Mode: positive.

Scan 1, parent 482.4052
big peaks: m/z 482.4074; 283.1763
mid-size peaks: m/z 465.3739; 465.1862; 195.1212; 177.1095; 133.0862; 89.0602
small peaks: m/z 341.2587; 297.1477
C25H56NO7+; most likely C25H52O7 as [M+NH4]+. No structure assigned. A better scan would help confirm this. Retention time: 1.7 min.
Possible structures for C25H52O7 [M+NH4]+ (probability): CCCCCCCCCCCCCOCCOCCOCCOCCOCCOCCO, p=15%; CCCCCCCCCCCC(C)OCCOCCOCCOCCOCCOCCO (in silico), p=3%; not listed, p=82%
Annotated peaks: 283.1763 = C12H27O7+; 482.4074 = precursor

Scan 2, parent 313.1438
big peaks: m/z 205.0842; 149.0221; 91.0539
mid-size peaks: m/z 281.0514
Ion formula C19H21O4+; adduct and structure open. A better scan would help confirm this. Retention time: 2.6 min.

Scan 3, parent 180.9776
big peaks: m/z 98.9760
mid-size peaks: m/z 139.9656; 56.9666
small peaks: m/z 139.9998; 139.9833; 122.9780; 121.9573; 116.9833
Reads as inorganic or metal-containing ion. Retention time: 9.5 min.

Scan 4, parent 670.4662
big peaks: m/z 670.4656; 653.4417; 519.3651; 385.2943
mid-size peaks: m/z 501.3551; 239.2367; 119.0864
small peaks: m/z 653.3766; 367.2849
Best ion formula, uncertain: C40H64NO7+. Retention time: 5.1 min.
Annotated peaks: 119.0864 = C9H11+; 239.2367 = C16H31O+; 367.2849 = C22H39O4+; 385.2943 = C22H41O5+; 501.3551 = C31H49O5+; 519.3651 = C31H51O6+; 653.4417 = C40H61O7+; 670.4656 = precursor

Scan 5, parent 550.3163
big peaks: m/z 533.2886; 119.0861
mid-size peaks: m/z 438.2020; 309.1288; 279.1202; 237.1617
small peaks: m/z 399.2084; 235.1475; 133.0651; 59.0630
Losses from the precursor: NH3 to 533.2886. By mass alone: 119.0861 C9H11+. Candidate ion formulas, none certain: C28H49NNaO6S+ (score 0.09, explains 85%). Retention time: 1.8 min.

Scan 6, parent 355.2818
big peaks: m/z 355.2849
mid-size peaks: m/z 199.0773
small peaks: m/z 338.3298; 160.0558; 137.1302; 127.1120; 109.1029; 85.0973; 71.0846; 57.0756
Best ion formula, uncertain: C21H39O4+. May be an in-source fragment. Retention time: 4.9 min.

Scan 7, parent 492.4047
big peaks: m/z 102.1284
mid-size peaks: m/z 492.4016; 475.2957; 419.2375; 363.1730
By mass alone: 102.1284 C6H16N+. Candidate ion formulas, none certain: C30H54NO4+ (score 0.18, explains 39%). Retention time: 5.2 min.

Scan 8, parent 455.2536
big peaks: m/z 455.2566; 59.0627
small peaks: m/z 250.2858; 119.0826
Best ion formula, uncertain: C26H35N2O5+. This ion alone may not settle the call. Retention time: 1.2 min.

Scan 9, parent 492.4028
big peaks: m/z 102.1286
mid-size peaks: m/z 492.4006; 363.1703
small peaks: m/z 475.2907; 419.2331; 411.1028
Best ion formula, uncertain: C30H54NO4+. A better scan would help confirm this. Retention time: 7.6 min.
Annotated peaks: 102.1286 = C6H16N+; 492.4006 = precursor

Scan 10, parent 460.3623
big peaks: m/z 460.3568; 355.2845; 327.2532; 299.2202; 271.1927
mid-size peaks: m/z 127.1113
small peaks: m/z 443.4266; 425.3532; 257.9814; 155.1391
Candidate ion formulas, none certain: C25H50NO6+ (score 0.53, explains 59%). Assuming C25H50NO6+: main product ions: 355.2845 C21H39O4+, 327.2532 C19H35O4+, 299.2202 C17H31O4+, 127.1113 C8H15O+. Retention time: 9.5 min.

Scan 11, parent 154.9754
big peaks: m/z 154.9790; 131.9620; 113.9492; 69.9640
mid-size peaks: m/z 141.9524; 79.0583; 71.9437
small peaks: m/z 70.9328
Reads as inorganic or metal-containing ion. Retention time: 7.9 min.

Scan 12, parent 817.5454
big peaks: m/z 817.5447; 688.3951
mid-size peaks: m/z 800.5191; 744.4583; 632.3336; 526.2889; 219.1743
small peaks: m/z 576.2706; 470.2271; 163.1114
Best ion formula, uncertain: C48H73N4O7+. A better scan would help confirm this. Retention time: 5.1 min.
Annotated peaks: 163.1114 = C11H15O+; 219.1743 = C15H23O+; 470.2271 = C25H32N3O6+; 526.2889 = C29H40N3O6+; 576.2706 = C32H38N3O7+; 632.3336 = C36H46N3O7+; 688.3951 = C40H54N3O7+; 744.4583 = C44H62N3O7+; 800.5191 = C48H70N3O7+; 817.5447 = precursor

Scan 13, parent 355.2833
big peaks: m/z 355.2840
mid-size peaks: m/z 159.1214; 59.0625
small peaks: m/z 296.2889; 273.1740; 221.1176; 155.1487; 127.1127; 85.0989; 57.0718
By mass alone: 127.1127 C8H15O+. Retention time: 1.5 min.

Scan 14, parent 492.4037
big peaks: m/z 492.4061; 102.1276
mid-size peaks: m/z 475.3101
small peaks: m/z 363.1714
Best ion formula, uncertain: C30H54NO4+. A better scan would help confirm this. Retention time: 7.8 min.
Annotated peaks: 102.1276 = C6H16N+; 492.4061 = precursor

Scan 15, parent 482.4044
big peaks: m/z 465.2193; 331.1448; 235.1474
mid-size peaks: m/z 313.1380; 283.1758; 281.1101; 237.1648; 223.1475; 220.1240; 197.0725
Ion formula C25H56NO7+; adduct and structure open. A better scan would help confirm this. Retention time: 1.9 min.

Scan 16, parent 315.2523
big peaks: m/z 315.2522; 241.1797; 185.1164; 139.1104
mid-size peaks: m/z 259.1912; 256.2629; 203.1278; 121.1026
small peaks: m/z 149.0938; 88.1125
[M+H]+ of C18H34O4; best candidate, uncertain: Dibutyl sebacate, CCCCOC(=O)CCCCCCCCC(=O)OCCCC. A better scan would help confirm this. Retention time: 2.5 min.
Possible structures for C18H34O4 [M+H]+ (probability): Dibutyl sebacate, CCCCOC(=O)CCCCCCCCC(=O)OCCCC, p=52%; dibutyl 2-ethyloctanedioate, CCCCOC(=O)CCCCCC(CC)C(=O)OCCCC, p=6%; not listed, p=42%
Annotated peaks: 185.1164 = C10H17O3+; 203.1278 = C10H19O4+; 241.1797 = C14H25O3+; 259.1912 = C14H27O4+; 315.2522 = precursor

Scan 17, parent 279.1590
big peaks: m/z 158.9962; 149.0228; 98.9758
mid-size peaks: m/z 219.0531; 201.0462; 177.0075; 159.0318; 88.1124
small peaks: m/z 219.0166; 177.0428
Reads as calcium adduct ion (CaC10H27N2O4+). Retention time: 9.8 min.

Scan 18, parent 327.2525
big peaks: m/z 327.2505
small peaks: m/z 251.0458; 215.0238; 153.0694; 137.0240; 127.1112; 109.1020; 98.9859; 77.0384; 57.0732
Best ion formula, uncertain: C19H35O4+. A better scan would help confirm this. Retention time: 5.5 min.

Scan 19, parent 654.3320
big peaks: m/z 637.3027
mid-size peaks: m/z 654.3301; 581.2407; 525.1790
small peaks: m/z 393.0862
[M+NH4]+ of C33H50O8P2; best candidate, uncertain: CC(C)(C)c1ccc(OP2(=O)OCC3(CO2)COP(=O)(Oc2ccc(C(C)(C)C)cc2C(C)(C)C)OC3)c(C(C)(C)C)c1. Retention time: 2.6 min.
Possible structures for C33H50O8P2 [M+NH4]+ (probability): CC(C)(C)c1ccc(OP2(=O)OCC3(CO2)COP(=O)(Oc2ccc(C(C)(C)C)cc2C(C)(C)C)OC3)c(C(C)(C)C)c1, p=63%; not listed, p=37%
Annotated peaks: 393.0862 = C15H23O8P2+; 525.1790 = C25H35O8P2+; 581.2407 = C29H43O8P2+; 637.3027 = C33H51O8P2+; 654.3301 = precursor

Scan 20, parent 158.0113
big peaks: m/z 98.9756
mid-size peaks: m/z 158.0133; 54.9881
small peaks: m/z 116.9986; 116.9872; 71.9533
Reads as inorganic or metal-containing ion. Retention time: 5.4 min.

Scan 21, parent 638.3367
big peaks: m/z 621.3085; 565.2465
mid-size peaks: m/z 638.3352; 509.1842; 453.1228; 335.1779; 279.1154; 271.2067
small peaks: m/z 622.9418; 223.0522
Best ion formula, uncertain: C33H54NO7P2+. Retention time: 4.8 min.
Possible structures for C33H50O7P2 [M+NH4]+ (probability): CC(C)(C)c1ccc(OP2OCC3(CO2)COP(=O)(Oc2ccc(C(C)(C)C)cc2C(C)(C)C)OC3)c(C(C)(C)C)c1, p=30%; not listed, p=70%
Annotated peaks: 223.0522 = C11H12O3P+; 271.2067 = C19H27O+; 453.1228 = C21H27O7P2+; 509.1842 = C25H35O7P2+; 565.2465 = C29H43O7P2+; 621.3085 = C33H51O7P2+; 638.3352 = precursor

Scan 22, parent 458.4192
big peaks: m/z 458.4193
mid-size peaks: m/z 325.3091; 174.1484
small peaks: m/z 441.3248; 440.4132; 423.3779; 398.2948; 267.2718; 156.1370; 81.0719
C27H56NO4+; most likely C27H55NO4 as [M+H]+. No structure assigned. Class: Fatty Acyls. A better scan would help confirm this. Retention time: 5.1 min.
Annotated peaks: 174.1484 = C9H20NO2+; 325.3091 = C21H41O2+; 440.4132 = C27H54NO3+; 458.4193 = precursor

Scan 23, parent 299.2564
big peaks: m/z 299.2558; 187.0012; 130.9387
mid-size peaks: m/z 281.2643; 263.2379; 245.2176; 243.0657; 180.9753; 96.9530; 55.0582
Ion formula C18H35O3+; adduct and structure open. A better scan would help confirm this. Retention time: 1.1 min.

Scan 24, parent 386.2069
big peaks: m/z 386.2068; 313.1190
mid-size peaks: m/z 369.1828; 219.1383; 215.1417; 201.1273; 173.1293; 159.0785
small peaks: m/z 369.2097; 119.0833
Losses from the precursor: NH3 to 369.1828. Candidate ion formulas, none certain: C21H28N3O4+ (score 0.86, explains 73%). Assuming C21H28N3O4+: peaks explained: 369.1828 C21H25N2O4+, 313.1190 C17H17N2O4+, 219.1383 C14H19O2+, 201.1273 C14H17O+, 173.1293 C8H17N2O2+. Retention time: 1.1 min.

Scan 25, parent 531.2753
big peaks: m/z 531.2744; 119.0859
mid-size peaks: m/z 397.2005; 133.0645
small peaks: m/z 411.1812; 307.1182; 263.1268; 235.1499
Best ion formula, uncertain: C33H39O6+. This ion alone may not settle the call. Retention time: 2.6 min.
Annotated peaks: 119.0859 = C9H11+; 133.0645 = C9H9O+; 235.1499 = C18H19+; 263.1268 = C15H19O4+; 307.1182 = C16H19O6+; 397.2005 = C24H29O5+; 411.1812 = C24H27O6+; 531.2744 = precursor

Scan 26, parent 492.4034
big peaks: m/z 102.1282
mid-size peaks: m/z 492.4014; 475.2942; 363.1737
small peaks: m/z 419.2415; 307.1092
By mass alone: 102.1282 C6H16N+. Candidate ion formulas, none certain: C30H54NO4+ (score 0.18, explains 32%). Retention time: 3.4 min.

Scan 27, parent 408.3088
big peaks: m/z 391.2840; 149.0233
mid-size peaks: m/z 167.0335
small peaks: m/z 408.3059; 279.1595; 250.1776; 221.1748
C24H42NO4+; most likely C24H38O4 as [M+NH4]+. No structure assigned. Retention time: 3.0 min.
Possible structures for C24H38O4 [M+NH4]+ (probability): Bis(2-ethylhexyl) terephthalate, CCCCC(CC)COC(=O)c1ccc(C(=O)OCC(CC)CCCC)cc1, p=30%; bis(2-ethylhexyl) benzene-1,3-dicarboxylate, CCCCC(CC)COC(=O)c1cccc(C(=O)OCC(CC)CCCC)c1, p=9%; dioctyl benzene-1,4-dicarboxylate, CCCCCCCCOC(=O)c1ccc(C(=O)OCCCCCCCC)cc1, p=6%; bis(6-methylheptyl) benzene-1,3-dicarboxylate, CC(C)CCCCCOC(=O)c1cccc(C(=O)OCCCCCC(C)C)c1, p=4%; dioctyl benzene-1,3-dicarboxylate, CCCCCCCCOC(=O)c1cccc(C(=O)OCCCCCCCC)c1, p=4%; not listed, p=47%
Annotated peaks: 149.0233 = C8H5O3+; 167.0335 = C8H7O4+; 221.1748 = C11H25O4+; 279.1595 = C16H23O4+; 391.2840 = C24H39O4+

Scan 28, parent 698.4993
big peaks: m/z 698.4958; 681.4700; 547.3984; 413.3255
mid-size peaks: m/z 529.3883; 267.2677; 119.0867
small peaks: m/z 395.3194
Best ion formula, uncertain: C42H68NO7+. Retention time: 5.9 min.
Possible structures for C42H64O7 [M+NH4]+ (probability): CCCCCCCCCCCCCCCCCC(=O)OCC(O)C1OC(c2ccc(C)c(C)c2)OC2COC(c3ccc(C)c(C)c3)OC21, p=23%; not listed, p=77%
Annotated peaks: 119.0867 = C9H11+; 267.2677 = C18H35O+; 413.3255 = C24H45O5+; 529.3883 = C33H53O5+; 547.3984 = C33H55O6+; 681.4700 = C42H65O7+; 698.4958 = precursor

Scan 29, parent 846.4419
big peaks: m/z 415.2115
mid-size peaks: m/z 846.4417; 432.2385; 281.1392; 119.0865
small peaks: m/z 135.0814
By mass alone: 135.0814 C9H11O+, 119.0865 C9H11+. Retention time: 0.6 min.

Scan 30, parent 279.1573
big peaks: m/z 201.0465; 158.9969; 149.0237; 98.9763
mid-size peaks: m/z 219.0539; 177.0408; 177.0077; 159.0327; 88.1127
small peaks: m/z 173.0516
Reads as calcium adduct ion (CaC10H27N2O4+). Retention time: 3.7 min.

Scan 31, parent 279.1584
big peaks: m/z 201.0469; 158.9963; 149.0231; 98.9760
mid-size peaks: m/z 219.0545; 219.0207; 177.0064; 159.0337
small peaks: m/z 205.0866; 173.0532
Reads as calcium adduct ion (CaC10H27N2O4+). Retention time: 3.1 min.

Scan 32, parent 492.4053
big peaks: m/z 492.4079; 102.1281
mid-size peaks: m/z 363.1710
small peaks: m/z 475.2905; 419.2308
By mass alone: 102.1281 C6H16N+. Candidate ion formulas, none certain: C30H54NO4+ (score 0.29, explains 44%). Retention time: 6.8 min.

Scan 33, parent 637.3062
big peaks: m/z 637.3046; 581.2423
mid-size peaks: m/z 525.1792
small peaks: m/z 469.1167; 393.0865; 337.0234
Best ion formula, uncertain: C33H51O8P2+. This ion alone may not settle the call. Retention time: 2.6 min.
Annotated peaks: 337.0234 = C11H15O8P2+; 393.0865 = C15H23O8P2+; 469.1167 = C21H27O8P2+; 525.1792 = C25H35O8P2+; 581.2423 = C29H43O8P2+; 637.3046 = precursor

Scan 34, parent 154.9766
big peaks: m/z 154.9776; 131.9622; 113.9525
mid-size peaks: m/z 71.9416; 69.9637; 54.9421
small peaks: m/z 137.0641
Reads as inorganic or metal-containing ion. Retention time: 9.4 min.

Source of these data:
Species: Homo sapiens
Study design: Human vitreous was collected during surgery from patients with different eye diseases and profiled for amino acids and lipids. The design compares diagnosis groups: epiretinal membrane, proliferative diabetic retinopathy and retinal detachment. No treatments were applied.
Sample metadata: method: positive mode; material: vitreous body; clinical group: epiretinal membrane
Data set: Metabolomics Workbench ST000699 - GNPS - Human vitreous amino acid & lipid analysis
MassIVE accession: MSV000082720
